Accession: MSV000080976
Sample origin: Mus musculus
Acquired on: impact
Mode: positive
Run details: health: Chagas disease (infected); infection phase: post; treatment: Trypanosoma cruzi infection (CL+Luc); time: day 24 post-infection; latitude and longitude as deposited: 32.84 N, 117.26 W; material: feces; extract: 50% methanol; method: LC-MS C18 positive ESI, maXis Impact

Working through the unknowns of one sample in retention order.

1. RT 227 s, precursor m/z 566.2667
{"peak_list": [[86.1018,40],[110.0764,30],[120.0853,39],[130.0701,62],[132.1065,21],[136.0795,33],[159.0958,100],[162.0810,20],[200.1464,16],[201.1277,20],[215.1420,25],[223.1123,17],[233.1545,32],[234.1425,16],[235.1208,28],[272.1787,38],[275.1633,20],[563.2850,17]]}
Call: No annotation.

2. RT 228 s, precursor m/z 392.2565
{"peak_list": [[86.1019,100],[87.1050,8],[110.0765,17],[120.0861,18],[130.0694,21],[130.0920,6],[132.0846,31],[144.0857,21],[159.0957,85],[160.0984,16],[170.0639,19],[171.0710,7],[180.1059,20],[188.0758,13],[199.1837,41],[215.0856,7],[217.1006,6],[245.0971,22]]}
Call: Ion C21H34N3O4+, likely [M+H]+ of C21H33N3O4; structure open. Much of the strong signal is not assigned to this ion.

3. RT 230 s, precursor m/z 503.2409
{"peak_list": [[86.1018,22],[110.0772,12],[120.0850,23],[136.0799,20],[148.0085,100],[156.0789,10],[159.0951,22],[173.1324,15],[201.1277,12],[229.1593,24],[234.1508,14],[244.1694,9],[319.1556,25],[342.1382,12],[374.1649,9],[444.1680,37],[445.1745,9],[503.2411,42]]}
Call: Ion C21H40N2NaO8S+, likely [M+Na]+ of C21H40N2O8S; structure open. A better scan would help confirm this.
Structure candidates for C21H40N2O8S [M+Na]+, most likely first: C[N+](C)(C)CC(CC(=O)[O-])OC(=O)CCCCCCCCCCC(=O)NCCS(=O)(=O)O (in silico) (0.18); none of these (0.82)
Annotated peaks: 444.1680 = C18H31NNaO8S+ loss of C3H9N; 342.1382 = C14H25NNaO5S+; 234.1508 = C14H20NO2+; 159.0951 = C7H15N2S+; 136.0799 = C5H14NOS+; 120.0850 = C5H14NS+

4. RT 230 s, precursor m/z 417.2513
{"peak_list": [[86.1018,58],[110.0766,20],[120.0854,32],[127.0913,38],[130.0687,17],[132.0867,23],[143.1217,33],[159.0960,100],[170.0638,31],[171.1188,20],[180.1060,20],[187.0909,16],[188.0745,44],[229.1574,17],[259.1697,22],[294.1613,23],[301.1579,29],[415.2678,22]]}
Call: Ion formula C22H33N4O4+; adduct and structure open. Much of the strong signal is not assigned to this ion.

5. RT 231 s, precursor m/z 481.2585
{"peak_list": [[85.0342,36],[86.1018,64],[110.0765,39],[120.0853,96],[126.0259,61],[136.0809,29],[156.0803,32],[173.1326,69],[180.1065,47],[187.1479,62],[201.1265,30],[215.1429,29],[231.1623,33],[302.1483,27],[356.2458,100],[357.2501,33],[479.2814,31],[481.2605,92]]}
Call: Ion C21H41N2O8S+, likely [M+H]+ of C21H40N2O8S; structure open. A better scan would help confirm this.
Structure candidates for C21H40N2O8S [M+H]+, most likely first: C[N+](C)(C)CC(CC(=O)[O-])OC(=O)CCCCCCCCCCC(=O)NCCS(=O)(=O)O (in silico) (0.18); none of these (0.82)
Annotated peaks: 481.2605 = C21H41N2O8S+ (precursor); 356.2458 = C19H34NO5+; 302.1483 = C13H22N2O6+•; 231.1623 = C12H23O4+; 215.1429 = C15H19O+; 187.1479 = C14H19+; 180.1065 = C7H18NO2S+; 173.1326 = C13H17+; 136.0809 = C5H14NOS+; 126.0259 = C5H6N2S+•; 120.0853 = C5H14NS+

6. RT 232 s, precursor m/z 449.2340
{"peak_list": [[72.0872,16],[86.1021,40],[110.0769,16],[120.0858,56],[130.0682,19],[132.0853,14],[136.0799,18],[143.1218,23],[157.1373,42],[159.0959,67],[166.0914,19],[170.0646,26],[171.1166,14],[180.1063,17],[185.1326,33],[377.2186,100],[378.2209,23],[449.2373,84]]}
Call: No confident match or formula.

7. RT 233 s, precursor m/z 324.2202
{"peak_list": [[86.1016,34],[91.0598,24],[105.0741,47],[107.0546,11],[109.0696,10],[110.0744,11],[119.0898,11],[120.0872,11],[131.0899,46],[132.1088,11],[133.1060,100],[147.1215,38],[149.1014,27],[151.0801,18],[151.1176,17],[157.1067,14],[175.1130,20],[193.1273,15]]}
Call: Best ion formula, uncertain: C18H30NO4+. Much of the strong signal is not assigned to this ion.

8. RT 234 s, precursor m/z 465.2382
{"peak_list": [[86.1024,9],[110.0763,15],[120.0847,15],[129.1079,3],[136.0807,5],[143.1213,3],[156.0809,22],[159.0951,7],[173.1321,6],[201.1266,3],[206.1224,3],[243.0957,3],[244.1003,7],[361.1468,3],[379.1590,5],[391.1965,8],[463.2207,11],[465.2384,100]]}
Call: Best ion formula, uncertain: C25H34N2NaO5+. This ion alone may not settle the call.
